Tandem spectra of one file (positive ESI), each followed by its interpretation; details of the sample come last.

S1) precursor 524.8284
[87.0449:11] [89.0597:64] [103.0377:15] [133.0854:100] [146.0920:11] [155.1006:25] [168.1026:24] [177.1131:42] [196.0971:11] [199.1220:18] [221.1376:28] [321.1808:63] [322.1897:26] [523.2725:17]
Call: Fragments with one fitting formula: 146.0920 C5H12N3O2+, 89.0597 C4H9O2+. No formula scored well. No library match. RT = 3.5 min

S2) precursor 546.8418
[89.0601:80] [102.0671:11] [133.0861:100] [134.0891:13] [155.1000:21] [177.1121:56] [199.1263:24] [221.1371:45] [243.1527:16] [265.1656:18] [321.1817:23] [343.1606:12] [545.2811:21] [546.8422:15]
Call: Fragments with one fitting formula: 133.0861 C6H13O3+, 89.0601 C4H9O2+. No formula scored well. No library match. RT = 3.5 min

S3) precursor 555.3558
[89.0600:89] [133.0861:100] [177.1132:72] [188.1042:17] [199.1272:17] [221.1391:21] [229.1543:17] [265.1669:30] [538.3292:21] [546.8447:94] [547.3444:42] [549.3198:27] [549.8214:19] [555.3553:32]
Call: Mass differences fit NH3 to 538.3292. Fragments with one fitting formula: 133.0861 C6H13O3+, 89.0600 C4H9O2+. No formula scored well. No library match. RT = 3.5 min

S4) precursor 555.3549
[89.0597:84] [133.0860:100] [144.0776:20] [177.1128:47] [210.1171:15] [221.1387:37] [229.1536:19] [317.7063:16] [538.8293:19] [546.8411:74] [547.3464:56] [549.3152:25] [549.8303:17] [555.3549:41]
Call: Ion formula probably C30H51O9+. A better scan would help confirm this. RT = 3.5 min

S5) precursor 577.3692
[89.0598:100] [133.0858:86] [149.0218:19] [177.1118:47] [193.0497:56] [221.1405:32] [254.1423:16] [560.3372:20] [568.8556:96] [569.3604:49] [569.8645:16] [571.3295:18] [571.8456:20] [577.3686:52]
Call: Fragments with one fitting formula: 133.0858 C6H13O3+, 89.0598 C4H9O2+. No formula scored well. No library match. RT = 3.5 min

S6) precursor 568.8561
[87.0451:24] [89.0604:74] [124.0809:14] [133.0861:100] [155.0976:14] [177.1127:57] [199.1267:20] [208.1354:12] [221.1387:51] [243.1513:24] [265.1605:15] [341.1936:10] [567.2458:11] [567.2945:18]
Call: Fragments with one fitting formula: 133.0861 C6H13O3+. No formula scored well. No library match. RT = 3.5 min

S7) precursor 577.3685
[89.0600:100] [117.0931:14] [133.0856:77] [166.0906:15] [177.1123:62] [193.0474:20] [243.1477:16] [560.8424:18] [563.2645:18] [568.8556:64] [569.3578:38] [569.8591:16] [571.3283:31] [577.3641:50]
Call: Fragments with one fitting formula: 133.0856 C6H13O3+, 89.0600 C4H9O2+. No formula scored well. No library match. RT = 3.5 min

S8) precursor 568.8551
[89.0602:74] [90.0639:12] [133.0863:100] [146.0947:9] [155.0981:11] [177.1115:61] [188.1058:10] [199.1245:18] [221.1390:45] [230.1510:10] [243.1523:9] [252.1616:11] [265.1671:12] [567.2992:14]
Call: Fragments with one fitting formula: 133.0863 C6H13O3+, 89.0602 C4H9O2+. No formula scored well. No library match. RT = 3.5 min

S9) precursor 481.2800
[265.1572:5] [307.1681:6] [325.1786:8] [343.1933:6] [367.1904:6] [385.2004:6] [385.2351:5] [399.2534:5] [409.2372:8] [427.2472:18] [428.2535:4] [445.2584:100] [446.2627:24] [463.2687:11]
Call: Ion formula probably C26H41O8+. RT = 3.6 min.
Annotated peaks: 367.1904: C23H27O4+ (loss of C3H14O4); 385.2004: C23H29O5+ (loss of C3H12O3); 385.2351: C24H33O4+ (loss of C2H8O4); 399.2534: C25H35O4+ (loss of CH6O4); 409.2372: C26H33O4+ (loss of H8O4); 427.2472: C26H35O5+ (loss of 3 H2O); 445.2584: C26H37O6+ (loss of 2 H2O); 463.2687: C26H39O7+ (loss of H2O)

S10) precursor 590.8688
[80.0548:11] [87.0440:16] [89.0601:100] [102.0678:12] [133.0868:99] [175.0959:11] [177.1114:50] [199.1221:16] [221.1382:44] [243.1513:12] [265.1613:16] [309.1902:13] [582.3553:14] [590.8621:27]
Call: Fragments with one fitting formula: 89.0601 C4H9O2+, 87.0440 C4H7O2+. No formula scored well. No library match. RT = 3.6 min

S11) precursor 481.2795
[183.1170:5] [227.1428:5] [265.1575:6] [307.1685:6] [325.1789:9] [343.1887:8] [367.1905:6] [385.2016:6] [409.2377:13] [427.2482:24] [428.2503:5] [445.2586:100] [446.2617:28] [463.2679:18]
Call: Ion formula probably C26H41O8+. RT = 3.6 min.
Annotated peaks: 183.1170: C14H15+; 227.1428: C16H19O+; 367.1905: C23H27O4+ (loss of C3H14O4); 385.2016: C23H29O5+ (loss of C3H12O3); 409.2377: C26H33O4+ (loss of H8O4); 427.2482: C26H35O5+ (loss of 3 H2O); 445.2586: C26H37O6+ (loss of 2 H2O); 463.2679: C26H39O7+ (loss of H2O)

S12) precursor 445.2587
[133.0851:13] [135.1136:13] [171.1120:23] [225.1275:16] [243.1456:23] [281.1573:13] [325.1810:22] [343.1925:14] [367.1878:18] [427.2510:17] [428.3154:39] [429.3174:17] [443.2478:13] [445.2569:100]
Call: Ion formula probably C26H37O6+. A better scan would help confirm this. RT = 3.6 min

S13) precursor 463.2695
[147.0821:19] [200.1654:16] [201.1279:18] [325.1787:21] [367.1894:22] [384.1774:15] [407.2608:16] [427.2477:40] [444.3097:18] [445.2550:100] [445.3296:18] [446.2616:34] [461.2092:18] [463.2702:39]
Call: Ion formula probably C26H39O7+. A better scan would help confirm this. Much of the strong signal is not assigned to this ion. RT = 3.6 min

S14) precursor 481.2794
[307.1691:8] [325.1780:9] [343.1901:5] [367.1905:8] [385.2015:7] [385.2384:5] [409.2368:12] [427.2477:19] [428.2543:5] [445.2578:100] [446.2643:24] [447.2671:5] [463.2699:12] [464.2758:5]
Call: Ion formula probably C26H41O8+. RT = 3.6 min.
Annotated peaks: 367.1905: C23H27O4+ (loss of C3H14O4); 385.2015: C23H29O5+ (loss of C3H12O3); 385.2384: C24H33O4+ (loss of C2H8O4); 409.2368: C26H33O4+ (loss of H8O4); 427.2477: C26H35O5+ (loss of 3 H2O); 445.2578: C26H37O6+ (loss of 2 H2O); 446.2643: C26H38O6+•; 463.2699: C26H39O7+ (loss of H2O)

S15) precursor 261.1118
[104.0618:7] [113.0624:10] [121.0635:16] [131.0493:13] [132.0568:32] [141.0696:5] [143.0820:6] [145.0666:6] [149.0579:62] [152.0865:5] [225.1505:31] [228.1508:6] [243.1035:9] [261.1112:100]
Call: Composition C15H17O4+; not identified further. RT = 3.6 min

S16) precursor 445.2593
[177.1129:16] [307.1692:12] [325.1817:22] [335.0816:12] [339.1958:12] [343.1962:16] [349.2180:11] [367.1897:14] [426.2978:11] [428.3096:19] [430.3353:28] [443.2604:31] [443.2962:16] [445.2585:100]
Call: Ion formula probably C26H37O6+. A better scan would help confirm this. RT = 3.6 min

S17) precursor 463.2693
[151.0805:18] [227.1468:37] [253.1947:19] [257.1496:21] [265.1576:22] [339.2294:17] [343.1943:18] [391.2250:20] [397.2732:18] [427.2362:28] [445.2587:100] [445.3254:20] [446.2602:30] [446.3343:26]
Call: Ion formula probably C26H39O7+. A better scan would help confirm this. Much of the strong signal is not assigned to this ion. RT = 3.6 min

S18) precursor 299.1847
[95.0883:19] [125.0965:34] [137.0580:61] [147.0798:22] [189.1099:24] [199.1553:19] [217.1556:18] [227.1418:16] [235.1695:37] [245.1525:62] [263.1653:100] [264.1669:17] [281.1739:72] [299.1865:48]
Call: Composition C16H27O5+; not identified further. A better scan would help confirm this. RT = 3.6 min

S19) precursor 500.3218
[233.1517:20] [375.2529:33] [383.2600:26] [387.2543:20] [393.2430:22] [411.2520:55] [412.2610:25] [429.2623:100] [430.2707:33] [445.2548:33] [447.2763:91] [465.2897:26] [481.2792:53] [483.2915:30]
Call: Ion C26H46NO8+, likely [M+NH4]+ of C26H42O8; structure open. RT = 3.6 min

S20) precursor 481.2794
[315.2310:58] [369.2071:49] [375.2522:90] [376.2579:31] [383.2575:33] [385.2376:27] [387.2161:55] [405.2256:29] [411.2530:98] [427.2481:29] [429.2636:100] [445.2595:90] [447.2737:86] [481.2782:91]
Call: Ion formula probably C26H41O8+. A better scan would help confirm this. RT = 3.6 min.
Annotated peaks: 315.2310: C21H31O2+ (loss of C5H10O6); 369.2071: C23H29O4+ (loss of C3H12O4); 375.2522: C23H35O4+ (loss of C3H6O4); 383.2575: C25H35O3+ (loss of CH6O5); 385.2376: C24H33O4+ (loss of C2H8O4); 387.2161: C23H31O5+ (loss of C3H10O3); 405.2256: C23H33O6+ (loss of C3H8O2); 427.2481: C26H35O5+ (loss of 3 H2O); 445.2595: C26H37O6+ (loss of 2 H2O); 481.2782: C26H41O8+ precursor

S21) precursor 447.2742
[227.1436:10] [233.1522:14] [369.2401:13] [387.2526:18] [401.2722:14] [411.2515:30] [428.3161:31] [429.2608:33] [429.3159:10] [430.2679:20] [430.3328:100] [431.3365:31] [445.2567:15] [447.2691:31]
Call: Ion formula probably C26H39O6+. RT = 3.6 min

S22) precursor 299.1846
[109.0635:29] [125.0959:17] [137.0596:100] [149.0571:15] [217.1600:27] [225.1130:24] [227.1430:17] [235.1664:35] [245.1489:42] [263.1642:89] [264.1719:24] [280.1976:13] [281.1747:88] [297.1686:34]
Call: Mass differences fit H2O to 281.1747, 2 H2O to 263.1642. Ranked ion formulas (unconfirmed): C16H27O5+ 0.92. Top candidate: [M+H]+ of C16H26O5. Under C16H27O5+: main product ions: 281.1747 C16H25O4+, 263.1642 C16H23O3+, 227.1430 C16H19O+, 137.0596 C8H9O2+, 125.0959 C8H13O+. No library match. RT = 3.6 min

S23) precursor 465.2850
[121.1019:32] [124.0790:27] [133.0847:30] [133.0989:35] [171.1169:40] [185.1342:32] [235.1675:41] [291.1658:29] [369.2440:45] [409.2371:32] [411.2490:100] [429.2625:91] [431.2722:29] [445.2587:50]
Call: Ion formula probably C26H41O7+. A better scan would help confirm this. RT = 3.6 min

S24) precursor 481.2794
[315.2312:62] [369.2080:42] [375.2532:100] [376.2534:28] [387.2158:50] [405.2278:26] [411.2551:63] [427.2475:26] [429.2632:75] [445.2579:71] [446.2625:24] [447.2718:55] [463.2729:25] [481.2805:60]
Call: Ion C26H41O8+, likely [M+H]+ of C26H40O8; structure open. A better scan would help confirm this. RT = 3.6 min.
Annotated peaks: 315.2312: C21H31O2+ (loss of C5H10O6); 375.2532: C23H35O4+ (loss of C3H6O4); 387.2158: C23H31O5+ (loss of C3H10O3); 405.2278: C23H33O6+ (loss of C3H8O2); 427.2475: C26H35O5+ (loss of 3 H2O); 445.2579: C26H37O6+ (loss of 2 H2O); 481.2805: C26H41O8+ precursor

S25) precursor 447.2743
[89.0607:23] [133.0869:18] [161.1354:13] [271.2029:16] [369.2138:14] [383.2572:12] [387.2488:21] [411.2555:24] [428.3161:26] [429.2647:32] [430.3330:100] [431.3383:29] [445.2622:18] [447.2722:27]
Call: Ion formula probably C26H39O6+. Much of the strong signal is not assigned to this ion. RT = 3.6 min

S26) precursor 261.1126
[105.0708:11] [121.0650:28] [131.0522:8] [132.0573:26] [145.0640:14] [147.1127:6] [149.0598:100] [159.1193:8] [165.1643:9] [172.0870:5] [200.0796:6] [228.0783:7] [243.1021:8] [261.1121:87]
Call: Composition C15H17O4+; not identified further. A better scan would help confirm this. RT = 3.6 min.
Annotated peaks: 121.0650: C8H9O+ (loss of C7H8O3); 132.0573: C9H8O+•; 145.0640: C10H9O+ (loss of C5H8O3); 149.0598: C9H9O2+ (loss of C6H8O2); 243.1021: C15H15O3+ (loss of H2O); 261.1121: C15H17O4+ precursor

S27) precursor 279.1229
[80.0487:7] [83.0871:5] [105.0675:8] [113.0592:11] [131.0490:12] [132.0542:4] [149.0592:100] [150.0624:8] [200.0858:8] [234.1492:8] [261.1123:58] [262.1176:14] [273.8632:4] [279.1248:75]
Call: Mass differences fit H2O to 261.1123. Ranked ion formulas (unconfirmed): C15H19O5+ 0.93. Top candidate: [M+H]+ of C15H18O5. Under C15H19O5+: peaks explained: 261.1123 C15H17O4+, 149.0592 C9H9O2+, 131.0490 C9H7O+, 113.0592 C6H9O2+. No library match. RT = 3.6 min

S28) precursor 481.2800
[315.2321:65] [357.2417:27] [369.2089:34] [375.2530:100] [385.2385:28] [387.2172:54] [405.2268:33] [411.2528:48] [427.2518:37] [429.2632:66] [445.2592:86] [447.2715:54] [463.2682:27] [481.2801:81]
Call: Ion C26H41O8+, likely [M+H]+ of C26H40O8; structure open. A better scan would help confirm this. RT = 3.7 min.
Annotated peaks: 315.2321: C21H31O2+ (loss of C5H10O6); 357.2417: C23H33O3+ (loss of C3H8O5); 375.2530: C23H35O4+ (loss of C3H6O4); 385.2385: C24H33O4+ (loss of C2H8O4); 387.2172: C23H31O5+ (loss of C3H10O3); 405.2268: C23H33O6+ (loss of C3H8O2); 445.2592: C26H37O6+ (loss of 2 H2O); 463.2682: C26H39O7+ (loss of H2O); 481.2801: C26H41O8+ precursor

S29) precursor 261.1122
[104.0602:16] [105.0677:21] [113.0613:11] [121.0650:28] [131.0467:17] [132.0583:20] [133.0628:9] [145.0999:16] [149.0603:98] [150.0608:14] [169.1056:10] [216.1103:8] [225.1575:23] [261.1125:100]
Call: Ion formula probably C15H17O4+. RT = 3.7 min

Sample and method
Sample origin: Homo sapiens
MS platform: maXis impact HD
Study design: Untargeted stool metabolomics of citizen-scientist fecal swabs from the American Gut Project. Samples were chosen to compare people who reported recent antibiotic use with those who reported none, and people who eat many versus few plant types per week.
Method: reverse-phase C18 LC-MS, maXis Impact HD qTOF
Extract: 90% ethanol-water
Material: stool (fecal swab)
Data set: American Gut Phase 1 - Metabolomics
Repository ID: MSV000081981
